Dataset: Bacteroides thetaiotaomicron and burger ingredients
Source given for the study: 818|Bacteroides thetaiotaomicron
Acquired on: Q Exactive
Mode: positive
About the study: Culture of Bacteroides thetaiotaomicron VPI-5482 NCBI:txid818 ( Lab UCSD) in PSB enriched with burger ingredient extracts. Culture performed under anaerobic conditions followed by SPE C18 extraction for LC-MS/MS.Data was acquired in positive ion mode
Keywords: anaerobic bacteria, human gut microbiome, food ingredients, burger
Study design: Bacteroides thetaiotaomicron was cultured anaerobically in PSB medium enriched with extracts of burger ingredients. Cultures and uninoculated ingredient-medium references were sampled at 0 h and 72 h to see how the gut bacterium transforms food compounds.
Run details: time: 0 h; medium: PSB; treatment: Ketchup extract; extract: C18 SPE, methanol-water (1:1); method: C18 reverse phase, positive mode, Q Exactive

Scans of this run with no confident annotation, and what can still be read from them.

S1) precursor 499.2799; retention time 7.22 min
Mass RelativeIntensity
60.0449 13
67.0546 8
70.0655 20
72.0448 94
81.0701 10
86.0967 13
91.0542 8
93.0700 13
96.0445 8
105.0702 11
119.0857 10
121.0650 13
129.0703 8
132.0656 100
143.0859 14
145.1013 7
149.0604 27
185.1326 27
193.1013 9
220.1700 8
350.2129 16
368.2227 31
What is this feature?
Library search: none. Tentative formulas, best first: C28H39N2O6+ (100% of fragment height). Small ions: 145.1013 C11H13+, 143.0859 C11H11+, 132.0656 C5H10NO3+, 129.0703 C10H9+, 121.0650 C8H9O+, 119.0857 C9H11+, 105.0702 C8H9+, 96.0445 C5H6NO+, 93.0700 C7H9+, 91.0542 C7H7+, 86.0967 C5H12N+, 81.0701 C6H9+, 72.0448 C3H6NO+, 70.0655 C4H8N+, 67.0546 C5H7+, 60.0449 C2H6NO+.

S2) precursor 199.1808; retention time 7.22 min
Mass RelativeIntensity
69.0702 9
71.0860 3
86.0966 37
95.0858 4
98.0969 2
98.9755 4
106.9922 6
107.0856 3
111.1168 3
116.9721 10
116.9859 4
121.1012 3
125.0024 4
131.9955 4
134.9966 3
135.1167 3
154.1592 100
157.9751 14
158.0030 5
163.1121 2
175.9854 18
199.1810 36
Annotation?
Ion formula probably C11H23N2O+. Possibly formed in the source. (p = 0.76).
Assigned peaks: 199.1810 precursor; 154.1592 C10H20N+ (loss of CH3NO); 95.0858 C7H11+; 86.0966 C5H12N+; 69.0702 C5H9+

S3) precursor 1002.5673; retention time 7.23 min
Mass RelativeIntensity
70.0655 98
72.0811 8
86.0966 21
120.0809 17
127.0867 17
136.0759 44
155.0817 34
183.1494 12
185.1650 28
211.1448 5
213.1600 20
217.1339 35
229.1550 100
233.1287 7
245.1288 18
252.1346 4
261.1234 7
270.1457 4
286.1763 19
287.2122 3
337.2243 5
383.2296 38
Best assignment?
Ion formula probably C52H76N9O11+. (p = 0.78).
Assigned peaks: 337.2243 C17H29N4O3+; 286.1763 C13H24N3O4+; 261.1234 C14H17N2O3+; 245.1288 C14H17N2O2+; 233.1287 C13H17N2O2+; 229.1550 C11H21N2O3+; 217.1339 C13H17N2O+; 213.1600 C11H21N2O2+; 211.1448 C11H19N2O2+; 185.1650 C10H21N2O+; 183.1494 C10H19N2O+; 155.0817 C7H11N2O2+; 136.0759 C8H10NO+; 127.0867 C6H11N2O+; 120.0809 C8H10N+; 86.0966 C5H12N+; 72.0811 C4H10N+; 70.0655 C4H8N+

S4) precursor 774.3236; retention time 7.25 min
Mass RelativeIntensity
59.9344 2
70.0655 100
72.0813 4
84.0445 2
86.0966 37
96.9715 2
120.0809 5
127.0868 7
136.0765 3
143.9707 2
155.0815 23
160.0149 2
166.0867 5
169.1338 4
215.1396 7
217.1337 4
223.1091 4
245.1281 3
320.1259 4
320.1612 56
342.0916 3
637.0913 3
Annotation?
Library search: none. No formula scored well. Small ions: 155.0815 C7H11N2O2+, 127.0868 C6H11N2O+, 86.0966 C5H12N+, 70.0655 C4H8N+.

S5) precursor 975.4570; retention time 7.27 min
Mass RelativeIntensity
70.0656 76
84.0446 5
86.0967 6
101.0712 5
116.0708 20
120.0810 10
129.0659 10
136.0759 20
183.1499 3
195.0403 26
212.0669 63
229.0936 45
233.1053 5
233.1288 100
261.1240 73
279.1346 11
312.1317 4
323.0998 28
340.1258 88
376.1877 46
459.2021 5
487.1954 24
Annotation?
Ion C47H63N10O13+, likely [M+H]+ of C47H62N10O13; structure open. Class: Polypeptides. (p = 0.86).
Assigned peaks: 261.1240 C14H17N2O3+; 233.1288 C13H17N2O2+; 229.0936 C8H13N4O4+; 212.0669 C8H10N3O4+; 195.0403 C8H7N2O4+; 136.0759 C8H10NO+; 129.0659 C5H9N2O2+; 120.0810 C8H10N+; 116.0708 C5H10NO2+; 101.0712 C4H9N2O+; 86.0967 C5H12N+; 84.0446 C4H6NO+; 70.0656 C4H8N+

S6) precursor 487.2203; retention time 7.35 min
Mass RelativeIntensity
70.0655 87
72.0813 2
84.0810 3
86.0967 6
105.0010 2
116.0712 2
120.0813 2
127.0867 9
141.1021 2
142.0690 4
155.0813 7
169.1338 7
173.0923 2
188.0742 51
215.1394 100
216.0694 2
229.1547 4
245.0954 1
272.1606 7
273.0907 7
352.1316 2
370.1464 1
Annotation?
Ion formula probably C24H31N4O7+. This spectrum alone may not be enough to confirm it. (p = 0.57).
Assigned peaks: 272.1606 C12H22N3O4+; 215.1394 C10H19N2O3+; 169.1338 C9H17N2O+; 155.0813 C7H11N2O2+; 127.0867 C6H11N2O+; 86.0967 C5H12N+; 70.0655 C4H8N+

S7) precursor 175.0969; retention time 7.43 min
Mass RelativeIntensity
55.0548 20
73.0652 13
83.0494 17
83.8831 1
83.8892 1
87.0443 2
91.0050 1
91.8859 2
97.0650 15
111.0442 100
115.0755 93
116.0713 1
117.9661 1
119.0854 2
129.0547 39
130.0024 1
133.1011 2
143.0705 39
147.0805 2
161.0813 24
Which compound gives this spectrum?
Likely Dimethyl adipate, COC(=O)CCCCC(=O)OC (C8H14O4, [M+H]+). (p = 0.76).
Ranked candidates for C8H14O4 [M+H]+: Dimethyl adipate, COC(=O)CCCCC(=O)OC (0.76); none of these (0.24)
Assigned peaks: 161.0813 C7H13O4+ (loss of CH2); 143.0705 C7H11O3+ (loss of CH4O); 129.0547 C6H9O3+ (loss of C2H6O); 115.0755 C6H11O2+ from *CCCCC(=O)OC; 111.0442 C6H7O2+ (loss of C2H8O2); 97.0650 C6H9O+ (loss of C2H6O3); 83.0494 C5H7O+ (loss of C3H8O3); 73.0652 C4H9O+; 55.0548 C4H7+

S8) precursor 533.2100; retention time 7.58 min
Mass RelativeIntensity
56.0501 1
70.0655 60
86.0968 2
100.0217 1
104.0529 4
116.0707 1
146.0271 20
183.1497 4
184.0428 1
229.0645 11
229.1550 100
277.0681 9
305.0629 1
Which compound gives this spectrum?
Ion formula probably C22H37N4O7S2+. (p = 0.80).
Assigned peaks: 229.1550 C11H21N2O3+; 146.0271 C5H8NO2S+; 70.0655 C4H8N+
